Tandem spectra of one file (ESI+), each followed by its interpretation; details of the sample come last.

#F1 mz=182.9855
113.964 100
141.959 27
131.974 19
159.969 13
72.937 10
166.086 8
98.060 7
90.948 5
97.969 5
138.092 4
Reads as inorganic or metal-containing ion. It comes off at 50 s.

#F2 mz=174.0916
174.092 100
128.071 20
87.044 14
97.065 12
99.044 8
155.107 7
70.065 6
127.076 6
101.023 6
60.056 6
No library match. No formula scored well. It comes off at 51 s.

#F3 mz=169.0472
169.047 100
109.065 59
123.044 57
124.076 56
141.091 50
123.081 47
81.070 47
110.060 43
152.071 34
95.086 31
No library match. No formula scored well. It comes off at 51 s.

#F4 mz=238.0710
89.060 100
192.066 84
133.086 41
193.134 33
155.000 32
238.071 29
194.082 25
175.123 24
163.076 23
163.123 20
The ion is C11H12NO5+. It comes off at 51 s.

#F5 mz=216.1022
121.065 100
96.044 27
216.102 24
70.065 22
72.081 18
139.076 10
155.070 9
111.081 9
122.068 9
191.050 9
Tentative composition C13H14NO2+. It comes off at 52 s.
Peak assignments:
- 70.065: C4H8N+
- 96.044: C5H6NO+
- 111.081: C7H11O+
- 121.065: C8H9O+ loss of C5H5NO
- 139.076: C8H11O2+ loss of C5H3N
- 216.102: C13H14NO2+ (precursor)

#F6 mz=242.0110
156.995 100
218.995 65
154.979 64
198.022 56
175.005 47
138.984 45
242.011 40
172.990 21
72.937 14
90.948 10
Probably not a sample metabolite as such: iron adduct ion, FeC8H12NO4+. It comes off at 52 s.

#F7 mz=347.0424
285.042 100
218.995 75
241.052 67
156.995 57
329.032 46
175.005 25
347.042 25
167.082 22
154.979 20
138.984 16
Reads as metal adduct ion. It comes off at 53 s.

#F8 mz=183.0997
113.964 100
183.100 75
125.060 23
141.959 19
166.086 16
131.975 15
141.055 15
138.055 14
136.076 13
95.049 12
Tentative composition C6H11N6O+. A better scan would help confirm this. Much of the strong signal is not assigned to this ion. It comes off at 53 s.

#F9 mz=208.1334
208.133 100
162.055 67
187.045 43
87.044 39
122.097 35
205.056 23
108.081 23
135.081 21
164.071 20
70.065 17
Tentative composition C12H18NO2+. It comes off at 53 s.
Peak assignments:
- 70.065: C4H8N+
- 87.044: C4H7O2+
- 108.081: C7H10N+
- 122.097: C8H12N+ loss of C4H6O2
- 135.081: C9H11O+ loss of C3H7NO
- 164.071: C9H10NO2+ loss of C3H8
- 208.133: C12H18NO2+ (precursor)

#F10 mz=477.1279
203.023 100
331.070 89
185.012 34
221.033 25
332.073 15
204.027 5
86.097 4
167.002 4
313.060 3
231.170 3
Reads as metal adduct ion. It comes off at 54 s.

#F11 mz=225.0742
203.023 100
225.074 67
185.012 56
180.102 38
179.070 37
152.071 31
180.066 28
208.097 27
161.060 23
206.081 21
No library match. No formula scored well. Losses from the precursor: CH2O2 + H2O to 161.060. Low-mass fragments fit 152.071 C8H10NO2+. It comes off at 54 s.

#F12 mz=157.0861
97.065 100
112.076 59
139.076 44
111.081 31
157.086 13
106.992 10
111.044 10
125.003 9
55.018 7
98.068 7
Ion C8H13O3+, likely [M+H]+ of C8H12O3; structure open. It comes off at 54 s.
Peak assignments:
- 55.018: C3H3O+
- 97.065: C6H9O+ loss of C2H4O2
- 111.044: C6H7O2+ loss of C2H6O
- 111.081: C7H11O+ loss of CH2O2
- 139.076: C8H11O2+ loss of H2O
- 157.086: C8H13O3+ (precursor)
Chance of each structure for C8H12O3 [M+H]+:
- 6-(2-oxopropyl)oxan-2-one, CC(=O)CC1CCCC(=O)O1 (0.14)
- 5-butanoyloxolan-2-one, CCCC(=O)C1CCC(=O)O1 (0.08)
- 3-(3-oxobutyl)oxolan-2-one, CC(=O)CCC1CCOC1=O (0.04)
- none of these (0.74)

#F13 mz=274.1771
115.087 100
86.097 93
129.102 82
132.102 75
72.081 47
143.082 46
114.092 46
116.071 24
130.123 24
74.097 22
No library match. No formula scored well. Low-mass fragments fit 143.082 C6H11N2O2+, 132.102 C6H14NO2+, 130.123 C7H16NO+, 129.102 C6H13N2O+, 116.071 C5H10NO2+, 115.087 C5H11N2O+, 114.092 C6H12NO+, 86.097 C5H12N+, 74.097 C4H12N+, 72.081 C4H10N+. It comes off at 54 s.

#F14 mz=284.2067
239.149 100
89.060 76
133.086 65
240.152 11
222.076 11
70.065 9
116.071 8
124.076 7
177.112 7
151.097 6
Tentatively 3,6,9,12,15-Pentaoxaheptadecan-1-ol, CCOCCOCCOCCOCCOCCO (C12H26O6, [M+NH4]+). Likely class: Organooxygen compounds. It comes off at 55 s.
Peak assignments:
- 89.060: C4H9O2+
- 133.086: C6H13O3+
- 151.097: C6H15O4+
- 239.149: C10H23O6+ loss of C2H7N
Chance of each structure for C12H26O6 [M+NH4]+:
- 3,6,9,12,15-Pentaoxaheptadecan-1-ol, CCOCCOCCOCCOCCOCCO (0.52)
- none of these (0.48)

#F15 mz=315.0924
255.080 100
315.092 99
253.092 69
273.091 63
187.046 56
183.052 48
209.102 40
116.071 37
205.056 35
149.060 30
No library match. No formula scored well. Losses from the precursor: C5H8O4 to 183.052. Low-mass fragments fit 116.071 C5H10NO2+. It comes off at 56 s.

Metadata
Species: Homo sapiens
Mass spectrometer: Q Exactive
Study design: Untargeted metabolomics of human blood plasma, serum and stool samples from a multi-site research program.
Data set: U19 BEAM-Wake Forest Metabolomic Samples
Keywords: Serum, Plasma, Fecal
Repository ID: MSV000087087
